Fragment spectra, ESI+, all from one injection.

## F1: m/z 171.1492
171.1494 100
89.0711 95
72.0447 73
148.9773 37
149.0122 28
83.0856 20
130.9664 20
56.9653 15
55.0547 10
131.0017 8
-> Tentatively 3-Cyclohexyl-1,1-dimethylurea, CN(C)C(=O)NC1CCCCC1 or a related isomer (C9H18N2O, [M+H]+). Confidence 0.62. RT = 415 s.
Possible structures for C9H18N2O [M+H]+ (probability): 0.34 3-Cyclohexyl-1,1-dimethylurea, CN(C)C(=O)NC1CCCCC1; 0.66 other
Annotated peaks: 171.1494 = C9H19N2O+ precursor; 89.0711 = C3H9N2O+; 83.0856 = C6H11+; 72.0447 = C3H6NO+; 55.0547 = C4H7+

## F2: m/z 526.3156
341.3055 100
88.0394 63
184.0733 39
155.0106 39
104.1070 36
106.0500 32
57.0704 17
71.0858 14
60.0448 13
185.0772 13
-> Tentatively the lipid LPS 18:0 (C24H48NO9P, [M+H]+). Confidence 0.92. RT = 423 s.
Annotated peaks: 341.3055 = C21H41O3+; 184.0733 = C5H15NO4P+; 155.0106 = C3H8O5P+; 106.0500 = C3H8NO3+; 104.1070 = C5H14NO+; 88.0394 = C3H6NO2+; 71.0858 = C5H11+; 60.0448 = C2H6NO+; 57.0704 = C4H9+

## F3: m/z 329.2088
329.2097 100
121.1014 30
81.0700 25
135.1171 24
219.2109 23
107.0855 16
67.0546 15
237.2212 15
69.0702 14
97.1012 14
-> Ion formula probably C19H30NaO3+. This scan alone may not settle the call. Confidence 0.70. RT = 418 s.
Annotated peaks: 329.2097 = C19H30NaO3+ precursor; 237.2212 = C16H29O+; 219.2109 = C16H27+; 135.1171 = C10H15+; 121.1014 = C9H13+; 107.0855 = C8H11+; 97.1012 = C7H13+; 81.0700 = C6H9+; 69.0702 = C5H9+; 67.0546 = C5H7+

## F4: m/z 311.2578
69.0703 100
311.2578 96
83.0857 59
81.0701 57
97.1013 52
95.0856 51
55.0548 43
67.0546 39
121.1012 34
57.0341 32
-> Likely formula C19H36O4 ([M+H-H2O]+, ion C19H35O3+). Class: Glycerolipids. Confidence 0.89. RT = 414 s.
Annotated peaks: 311.2578 = C19H35O3+ precursor; 121.1012 = C9H13+; 97.1013 = C7H13+; 95.0856 = C7H11+; 83.0857 = C6H11+; 81.0701 = C6H9+; 69.0703 = C5H9+; 67.0546 = C5H7+; 57.0341 = C3H5O+; 55.0548 = C4H7+

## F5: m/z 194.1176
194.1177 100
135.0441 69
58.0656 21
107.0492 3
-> [M]+ of C11H16NO2; best candidate, uncertain: (4-carboxyphenyl)methyl-trimethylazanium, C[N+](C)(C)Cc1ccc(C(=O)O)cc1. Confidence 0.58. RT = 417 s.
Possible structures for C11H16NO2 [M]+ (probability): 0.58 (4-carboxyphenyl)methyl-trimethylazanium, C[N+](C)(C)Cc1ccc(C(=O)O)cc1; 0.06 (3-carboxyphenyl)methyl-trimethylazanium, C[N+](C)(C)Cc1cccc(C(=O)O)c1; 0.36 other
Annotated peaks: 194.1177 = C11H16NO2+ precursor; 135.0441 = C8H7O2+; 107.0492 = C7H7O+; 58.0656 = C3H8N+

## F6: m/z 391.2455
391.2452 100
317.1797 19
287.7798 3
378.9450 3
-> Ion formula probably C21H36NaO5+. RT = 413 s

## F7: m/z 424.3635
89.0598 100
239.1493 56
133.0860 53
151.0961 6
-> [M+NH4]+ of C22H46O6; probably Laureth-5, CCCCCCCCCCCCOCCOCCOCCOCCOCCO or a near isomer. Class: Organooxygen compounds. Confidence 0.77. RT = 411 s.
Possible structures for C22H46O6 [M+NH4]+ (probability): 0.48 Laureth-5, CCCCCCCCCCCCOCCOCCOCCOCCOCCO; 0.17 CCCCCCCCCCC(C)OCCOCCOCCOCCOCCO; 0.09 CCCCCCCCCC(CC)OCCOCCOCCOCCOCCO; 0.04 CCCCCCCC(CCCC)OCCOCCOCCOCCOCCO; 0.22 other
Annotated peaks: 239.1493 = C10H23O6+; 151.0961 = C6H15O4+

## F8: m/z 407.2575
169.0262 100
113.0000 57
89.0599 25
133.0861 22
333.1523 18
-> Ion formula probably C20H40O6P+. This scan alone may not settle the call. Confidence 0.57. RT = 411 s.
Possible structures (probability): 0.09 CCCCCCCCCCCCCCCC(=O)OCC1COP(=O)(OC)O1 as [M+H]+ (in silico); 0.05 CCCCCCCCCCCCCCCC(=O)OCC(O)COP(=O)(O)OC as [M+H-H2O]+; 0.86 other
Annotated peaks: 169.0262 = C4H10O5P+; 133.0861 = C6H13O3+; 113.0000 = CH6O4P+; 89.0599 = C4H9O2+

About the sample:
Organism or sample type: Mus musculus
MS platform: Q Exactive
This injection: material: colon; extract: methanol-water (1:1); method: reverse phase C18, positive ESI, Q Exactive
Dataset: ABX 3D Mouse Plates 1-16
Keywords: 3DMouse
MassIVE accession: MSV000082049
